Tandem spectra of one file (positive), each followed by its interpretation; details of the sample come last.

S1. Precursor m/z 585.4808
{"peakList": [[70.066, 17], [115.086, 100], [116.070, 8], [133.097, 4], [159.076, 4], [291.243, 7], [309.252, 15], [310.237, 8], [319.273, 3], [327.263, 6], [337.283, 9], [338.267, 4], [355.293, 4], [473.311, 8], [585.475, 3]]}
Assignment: Best ion formula, uncertain: C33H65N2O6+. Likely class: Carboxylic acids and derivatives. This scan alone may not settle the call. Confidence 0.71. RT 1440 s.
Peak formulas, by exact mass: m/z 355.293 C20H39N2O3+; m/z 338.267 C20H36NO3+; m/z 337.283 C20H37N2O2+; m/z 327.263 C18H35N2O3+; m/z 310.237 C18H32NO3+; m/z 309.252 C18H33N2O2+; m/z 291.243 C18H31N2O+; m/z 159.076 C6H11N2O3+; m/z 116.070 C5H10NO2+; m/z 115.086 C5H11N2O+; m/z 70.066 C4H8N+

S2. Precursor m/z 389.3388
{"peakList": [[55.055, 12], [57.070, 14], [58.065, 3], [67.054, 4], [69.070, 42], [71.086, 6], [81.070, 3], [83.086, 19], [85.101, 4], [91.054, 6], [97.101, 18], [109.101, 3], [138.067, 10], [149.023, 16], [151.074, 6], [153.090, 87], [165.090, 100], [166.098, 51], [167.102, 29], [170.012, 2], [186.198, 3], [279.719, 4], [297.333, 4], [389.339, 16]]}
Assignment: Best ion formula, uncertain: C26H45O2+. Confidence 0.76. RT 1447 s.
Ranked candidates for C26H44O2 [M+H]+: CCCCCCC=CCCCCCCCCCc1cc(OC)c(C)c(OC)c1 (in silico): 0.11; other: 0.89
Peak formulas, by exact mass: m/z 389.339 C26H45O2+ precursor; m/z 166.098 C10H14O2+•; m/z 165.090 C10H13O2+; m/z 153.090 C9H13O2+; m/z 151.074 C9H11O2+; m/z 138.067 C8H10O2+•; m/z 97.101 C7H13+; m/z 91.054 C7H7+; m/z 83.086 C6H11+; m/z 71.086 C5H11+; m/z 69.070 C5H9+; m/z 57.070 C4H9+; m/z 55.055 C4H7+

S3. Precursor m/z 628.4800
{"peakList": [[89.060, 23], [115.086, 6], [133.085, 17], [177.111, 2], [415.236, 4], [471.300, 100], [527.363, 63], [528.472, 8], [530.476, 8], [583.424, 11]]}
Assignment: Mass differences fit C2H7N to 583.424. Low-mass fragments fit 115.086 C5H11N2O+, 89.060 C4H9O2+. Formula: undetermined. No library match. RT 1456 s.

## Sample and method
Organism or sample type: Olleya marilimosa
Instrument: Q Exactive Plus
Preparation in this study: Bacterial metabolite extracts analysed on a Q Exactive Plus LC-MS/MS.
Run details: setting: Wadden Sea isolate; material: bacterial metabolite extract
Project: microbeMASST submission MPI Bremen
Accession: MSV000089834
